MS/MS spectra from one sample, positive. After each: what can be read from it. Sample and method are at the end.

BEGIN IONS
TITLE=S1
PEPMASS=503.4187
95.0873 4
109.1011 4 C8H13+
121.1003 4
135.1162 5 C10H15+
177.1626 6 C13H21+
191.1786 18 C14H23+
203.1794 6 C15H23+
205.1943 8 C15H25+
217.1929 7
221.1885 5 C15H25O+
231.2091 4 C17H27+
247.2036 4
407.3645 12
408.3719 5
425.3763 100
426.3801 34
427.3819 5
443.3907 8 C30H51O2+
END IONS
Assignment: Ion formula probably C31H55N2O3+. Another ion of the same compound would help confirm this. It comes off at 12.3 min.

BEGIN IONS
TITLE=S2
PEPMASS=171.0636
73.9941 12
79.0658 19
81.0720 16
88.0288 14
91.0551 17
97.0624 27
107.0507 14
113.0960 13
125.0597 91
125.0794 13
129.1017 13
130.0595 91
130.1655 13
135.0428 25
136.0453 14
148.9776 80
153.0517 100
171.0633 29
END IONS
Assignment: Precursor loses H2O to 153.0517, 2 H2O to 135.0428, C2H2O3 to 97.0624. It comes off at 12.4 min.

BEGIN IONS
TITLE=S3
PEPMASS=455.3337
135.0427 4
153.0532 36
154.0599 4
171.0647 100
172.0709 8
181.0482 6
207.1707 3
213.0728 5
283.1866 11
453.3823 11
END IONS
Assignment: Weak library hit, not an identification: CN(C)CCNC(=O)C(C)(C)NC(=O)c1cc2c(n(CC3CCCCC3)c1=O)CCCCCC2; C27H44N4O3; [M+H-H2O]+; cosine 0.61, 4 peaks. It comes off at 12.4 min.

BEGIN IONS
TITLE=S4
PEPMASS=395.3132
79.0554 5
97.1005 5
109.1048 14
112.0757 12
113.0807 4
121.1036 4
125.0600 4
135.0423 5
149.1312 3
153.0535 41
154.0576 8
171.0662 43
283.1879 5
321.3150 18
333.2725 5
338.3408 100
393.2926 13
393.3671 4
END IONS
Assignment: Ion formula probably C24H43O4+. A better scan would help confirm this. Much of the strong signal is not assigned to this ion. It comes off at 12.4 min.

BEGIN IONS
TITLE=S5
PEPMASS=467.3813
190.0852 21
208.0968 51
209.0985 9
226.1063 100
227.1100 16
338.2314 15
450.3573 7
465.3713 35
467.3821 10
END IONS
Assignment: Ion formula probably C30H52NaO2+. Another ion of the same compound would help confirm this. Much of the strong signal is not assigned to this ion. It comes off at 12.4 min.

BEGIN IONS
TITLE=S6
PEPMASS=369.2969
71.0885 4
99.0442 26 C5H7O2+
101.0606 12 C5H9O2+
111.0433 7 C6H7O2+
113.1339 4 C8H17+
127.0392 100 C6H7O3+
128.0458 6
129.0549 52 C6H9O3+
145.0486 33 C6H9O4+
147.0636 19 C6H11O4+
257.1725 4
293.1511 4
311.1667 11
END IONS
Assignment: Ion C22H41O4+, likely [M+H]+ of C22H40O4; structure open. A better scan would help confirm this. It comes off at 12.5 min.

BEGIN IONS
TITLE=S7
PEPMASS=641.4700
216.1376 3
234.1480 6 C14H20NO2+
235.1371 4
262.1426 9 C15H20NO3+
278.1370 3
280.1536 100 C15H22NO4+
281.1560 18
298.1635 44 C15H24NO5+
299.1647 7
340.1745 29 C17H26NO6+
341.1757 6
392.2803 3
410.2889 8 C23H40NO5+
452.3002 8 C25H42NO6+
453.3016 3
END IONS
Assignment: Ion formula probably C35H65N2O8+. It comes off at 12.5 min.

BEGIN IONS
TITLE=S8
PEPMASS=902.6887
261.2184 4 C18H29O+
409.3665 100 C26H49O3+
410.3707 28
686.6172 6
704.6185 41 C44H82NO5+
705.6232 17
706.6298 4
722.6274 73 C44H84NO6+
723.6333 35
724.6339 6
740.6385 28 C44H86NO7+
741.6414 13
742.6418 4
848.6614 5 C50H90NO9+
866.6714 5 C50H92NO10+
884.6830 33 C50H94NO11+
885.6835 22
902.6917 9 C50H96NO12+ (precursor)
END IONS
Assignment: A weak lead: HexCer 44:2;O6, C50H95NO12, [M+H]+. It comes off at 12.5 min.

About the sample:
Sample origin: Euphorbia fiherenensis
Instrument: Maxis II q-TOF
Study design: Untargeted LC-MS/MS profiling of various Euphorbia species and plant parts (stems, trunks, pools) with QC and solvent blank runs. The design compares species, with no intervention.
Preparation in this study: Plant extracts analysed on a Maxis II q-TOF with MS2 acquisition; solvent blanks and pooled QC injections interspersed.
Material: trunk
Title: Various plant parts
